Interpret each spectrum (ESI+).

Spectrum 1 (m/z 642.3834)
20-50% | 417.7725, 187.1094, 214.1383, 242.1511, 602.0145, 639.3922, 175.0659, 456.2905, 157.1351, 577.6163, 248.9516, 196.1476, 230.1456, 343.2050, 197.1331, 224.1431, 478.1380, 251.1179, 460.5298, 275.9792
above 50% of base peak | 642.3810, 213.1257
Composition C29H52N7O9+; not identified further. A better scan would help confirm this. tR 168 s.

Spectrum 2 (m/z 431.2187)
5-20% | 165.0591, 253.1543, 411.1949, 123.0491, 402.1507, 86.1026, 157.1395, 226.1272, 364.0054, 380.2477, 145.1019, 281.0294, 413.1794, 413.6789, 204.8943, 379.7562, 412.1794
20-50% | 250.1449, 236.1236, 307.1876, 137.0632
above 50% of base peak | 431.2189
Ion formula probably C23H31N2O6+. A better scan would help confirm this. tR 169 s.

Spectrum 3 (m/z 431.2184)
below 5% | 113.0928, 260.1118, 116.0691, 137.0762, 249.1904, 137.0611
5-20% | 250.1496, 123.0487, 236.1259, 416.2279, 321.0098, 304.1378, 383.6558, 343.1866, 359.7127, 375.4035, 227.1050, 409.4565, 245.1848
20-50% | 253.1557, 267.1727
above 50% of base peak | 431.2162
Ion formula probably C23H31N2O6+. tR 170 s.

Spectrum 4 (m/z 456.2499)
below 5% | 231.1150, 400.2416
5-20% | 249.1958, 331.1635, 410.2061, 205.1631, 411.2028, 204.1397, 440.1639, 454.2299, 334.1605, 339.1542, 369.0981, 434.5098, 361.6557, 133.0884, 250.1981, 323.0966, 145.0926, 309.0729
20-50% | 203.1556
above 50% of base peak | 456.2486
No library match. No confident formula. Neutral losses: C2H6O to 410.2061. tR 173 s.

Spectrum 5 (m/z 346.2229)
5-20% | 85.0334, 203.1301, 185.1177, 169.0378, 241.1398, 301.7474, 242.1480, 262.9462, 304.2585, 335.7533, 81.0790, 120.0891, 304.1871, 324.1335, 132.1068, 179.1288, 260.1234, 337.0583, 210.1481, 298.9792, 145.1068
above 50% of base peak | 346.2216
Composition C17H32NO6+; not identified further. A better scan would help confirm this. tR 175 s.

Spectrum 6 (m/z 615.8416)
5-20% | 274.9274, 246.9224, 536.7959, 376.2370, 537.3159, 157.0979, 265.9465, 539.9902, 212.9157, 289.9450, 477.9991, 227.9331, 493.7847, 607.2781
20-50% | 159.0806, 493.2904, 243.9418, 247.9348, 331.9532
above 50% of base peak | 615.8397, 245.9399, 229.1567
Likely inorganic or metal-containing ion. A better scan would help confirm this. tR 182 s.

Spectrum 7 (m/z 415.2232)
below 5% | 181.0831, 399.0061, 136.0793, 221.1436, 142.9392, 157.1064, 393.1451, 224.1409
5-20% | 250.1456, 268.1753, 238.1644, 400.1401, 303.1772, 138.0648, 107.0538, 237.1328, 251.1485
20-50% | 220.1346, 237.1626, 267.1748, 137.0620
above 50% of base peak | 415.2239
Ion formula probably C23H31N2O5+. A better scan would help confirm this. tR 183 s.
Annotated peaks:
- 181.0831 = C5H13N2O5+
- 220.1346 = C13H18NO2+
- 237.1626 = C18H21+
- 250.1456 = C14H20NO3+
- 267.1748 = C19H23O+
- 303.1772 = C22H23O+
- 415.2239 = C23H31N2O5+ precursor

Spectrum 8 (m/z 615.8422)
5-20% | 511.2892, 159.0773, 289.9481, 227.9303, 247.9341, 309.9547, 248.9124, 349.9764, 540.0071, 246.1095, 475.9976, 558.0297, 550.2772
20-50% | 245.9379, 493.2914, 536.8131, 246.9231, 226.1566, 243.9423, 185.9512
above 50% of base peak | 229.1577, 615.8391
Likely inorganic or metal-containing ion. A better scan would help confirm this. tR 184 s.

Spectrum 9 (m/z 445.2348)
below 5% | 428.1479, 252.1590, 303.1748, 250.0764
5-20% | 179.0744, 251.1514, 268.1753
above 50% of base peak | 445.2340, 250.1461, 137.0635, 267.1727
[M+H]+ of C24H32N2O6; best candidate, uncertain: JBIR-94, COc1cc(CCC(=O)NCCCCNC(=O)CCc2ccc(O)c(OC)c2)ccc1O. Likely class: Phenols. tR 185 s.
Annotated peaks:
- 252.1590 = C14H22NO3+
- 303.1748 = C22H23O+
- 445.2340 = C24H33N2O6+ precursor
Candidates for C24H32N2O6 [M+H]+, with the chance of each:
- JBIR-94, COc1cc(CCC(=O)NCCCCNC(=O)CCc2ccc(O)c(OC)c2)ccc1O: 64%
- not listed: 36%

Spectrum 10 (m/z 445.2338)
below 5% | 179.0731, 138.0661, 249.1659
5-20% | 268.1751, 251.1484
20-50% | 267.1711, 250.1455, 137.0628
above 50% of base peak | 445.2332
[M+H]+ of C24H32N2O6; best candidate, uncertain: JBIR-94, COc1cc(CCC(=O)NCCCCNC(=O)CCc2ccc(O)c(OC)c2)ccc1O. Likely class: Phenols. tR 186 s.
Annotated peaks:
- 249.1659 = C19H21+
- 250.1455 = C14H20NO3+
- 267.1711 = C14H23N2O3+
- 445.2332 = C24H33N2O6+ precursor
Candidates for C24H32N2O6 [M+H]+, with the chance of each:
- JBIR-94, COc1cc(CCC(=O)NCCCCNC(=O)CCc2ccc(O)c(OC)c2)ccc1O: 67%
- not listed: 33%

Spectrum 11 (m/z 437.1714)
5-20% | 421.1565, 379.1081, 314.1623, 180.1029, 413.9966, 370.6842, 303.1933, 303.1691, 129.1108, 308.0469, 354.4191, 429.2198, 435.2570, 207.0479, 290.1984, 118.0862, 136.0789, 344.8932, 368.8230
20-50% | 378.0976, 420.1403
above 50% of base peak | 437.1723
Ion formula probably C24H25N2O6+. tR 192 s.

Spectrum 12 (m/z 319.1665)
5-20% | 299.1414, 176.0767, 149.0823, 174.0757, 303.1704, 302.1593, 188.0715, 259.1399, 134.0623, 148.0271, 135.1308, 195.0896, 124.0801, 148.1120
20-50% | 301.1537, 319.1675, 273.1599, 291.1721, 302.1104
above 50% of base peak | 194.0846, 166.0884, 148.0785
Composition C17H23N2O4+; not identified further. A better scan would help confirm this. Some main peaks are unassigned, so the spectrum may be mixed. tR 192 s.

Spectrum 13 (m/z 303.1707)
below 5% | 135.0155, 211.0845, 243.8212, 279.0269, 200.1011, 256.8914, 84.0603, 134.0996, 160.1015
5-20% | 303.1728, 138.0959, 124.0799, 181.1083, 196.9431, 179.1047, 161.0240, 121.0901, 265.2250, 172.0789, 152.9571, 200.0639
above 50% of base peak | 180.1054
Composition C17H23N2O3+; not identified further. A better scan would help confirm this. Some main peaks are unassigned, so the spectrum may be mixed. tR 193 s.

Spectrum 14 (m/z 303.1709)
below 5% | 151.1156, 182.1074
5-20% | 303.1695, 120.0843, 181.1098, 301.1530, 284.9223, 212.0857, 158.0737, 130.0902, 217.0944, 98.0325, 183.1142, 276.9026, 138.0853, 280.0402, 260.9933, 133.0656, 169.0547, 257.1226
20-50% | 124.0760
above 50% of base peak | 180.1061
Ion formula probably C17H23N2O3+. Some main peaks are unassigned, so the spectrum may be mixed. tR 193 s.

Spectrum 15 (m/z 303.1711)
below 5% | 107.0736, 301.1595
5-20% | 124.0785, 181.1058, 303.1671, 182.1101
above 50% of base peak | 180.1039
Likely formula C17H22N2O3 ([M+H]+, ion C17H23N2O3+). Some main peaks are unassigned, so the spectrum may be mixed. tR 196 s.

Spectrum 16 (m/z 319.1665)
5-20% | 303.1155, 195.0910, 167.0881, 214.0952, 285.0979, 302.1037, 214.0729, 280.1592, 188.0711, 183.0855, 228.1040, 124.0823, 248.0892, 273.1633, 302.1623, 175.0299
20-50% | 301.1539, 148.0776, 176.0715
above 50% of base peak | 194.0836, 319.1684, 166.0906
Ion formula probably C17H23N2O4+. Some main peaks are unassigned, so the spectrum may be mixed. tR 198 s.

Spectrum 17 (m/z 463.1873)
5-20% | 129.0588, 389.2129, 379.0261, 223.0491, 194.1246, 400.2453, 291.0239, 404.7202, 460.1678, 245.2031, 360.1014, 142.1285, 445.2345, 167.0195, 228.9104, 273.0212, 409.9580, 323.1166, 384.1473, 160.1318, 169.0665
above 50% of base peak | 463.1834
Ion formula probably C24H28N2NaO6+. A better scan would help confirm this. tR 202 s.

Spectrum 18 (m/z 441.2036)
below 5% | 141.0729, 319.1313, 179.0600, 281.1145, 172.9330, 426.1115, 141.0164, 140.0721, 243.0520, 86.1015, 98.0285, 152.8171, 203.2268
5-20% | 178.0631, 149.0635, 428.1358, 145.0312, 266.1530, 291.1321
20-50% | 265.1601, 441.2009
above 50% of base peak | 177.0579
Likely Diferuloyl putrescine, COc1cc(C=CC(=O)NCCCCNC(=O)C=Cc2ccc(O)c(OC)c2)ccc1O or a close isomer (C24H28N2O6, [M+H]+). Likely class: Cinnamic acids and derivatives. tR 209 s.
Annotated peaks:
- 140.0721 = C7H10NO2+
- 265.1601 = C19H21O+
- 266.1530 = C18H20NO+
- 281.1145 = C13H17N2O5+
- 291.1321 = C15H19N2O4+
- 441.2009 = C24H29N2O6+ precursor
Candidates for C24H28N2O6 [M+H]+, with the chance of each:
- Diferuloyl putrescine, COc1cc(C=CC(=O)NCCCCNC(=O)C=Cc2ccc(O)c(OC)c2)ccc1O: 45%
- COc1ccc(C=CC(=O)NCCCCNC(=O)C=Cc2ccc(OC)c(O)c2)cc1O: 16%
- COc1cc(C=CC(=O)N(CCCCN)C(=O)C=Cc2ccc(O)c(OC)c2)ccc1O: 4%
- COc1cc(C=CC(=O)C(N)(CCCN)C(=O)C=Cc2ccc(O)c(OC)c2)ccc1O: 3%
- not listed: 32%

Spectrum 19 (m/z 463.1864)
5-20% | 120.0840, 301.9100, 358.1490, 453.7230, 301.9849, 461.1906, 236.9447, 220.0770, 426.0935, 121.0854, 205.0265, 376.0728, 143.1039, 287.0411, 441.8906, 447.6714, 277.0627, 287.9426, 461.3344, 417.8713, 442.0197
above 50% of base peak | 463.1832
Composition C24H28N2NaO6+; not identified further. A better scan would help confirm this. tR 209 s.

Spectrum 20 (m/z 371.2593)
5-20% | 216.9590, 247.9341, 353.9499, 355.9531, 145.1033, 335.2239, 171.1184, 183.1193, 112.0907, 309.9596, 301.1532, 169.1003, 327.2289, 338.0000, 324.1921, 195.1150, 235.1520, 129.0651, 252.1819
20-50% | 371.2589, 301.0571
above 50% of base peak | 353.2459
Ion formula probably C24H35O3+. Some main peaks are unassigned, so the spectrum may be mixed. tR 216 s.

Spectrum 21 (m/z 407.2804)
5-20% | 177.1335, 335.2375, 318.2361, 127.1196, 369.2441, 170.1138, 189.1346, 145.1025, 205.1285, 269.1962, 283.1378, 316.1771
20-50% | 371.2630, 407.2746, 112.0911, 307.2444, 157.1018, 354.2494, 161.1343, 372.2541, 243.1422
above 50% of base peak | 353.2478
Composition C24H39O5+; not identified further. tR 218 s.

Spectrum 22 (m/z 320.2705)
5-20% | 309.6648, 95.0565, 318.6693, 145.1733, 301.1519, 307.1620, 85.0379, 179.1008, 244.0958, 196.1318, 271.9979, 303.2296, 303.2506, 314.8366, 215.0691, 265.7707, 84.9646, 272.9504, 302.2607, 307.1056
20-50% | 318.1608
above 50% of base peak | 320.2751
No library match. No confident formula. Neutral losses: H2O to 302.2607. tR 222 s.

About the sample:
Sample origin: Homo sapiens
Mass spectrometer: impact
Material: feces
Extract: ethanol-water (9:1)
Clinical group: healthy
Method: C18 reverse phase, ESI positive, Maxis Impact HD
Time: day 18
Study: Malawi Legume Study
Repository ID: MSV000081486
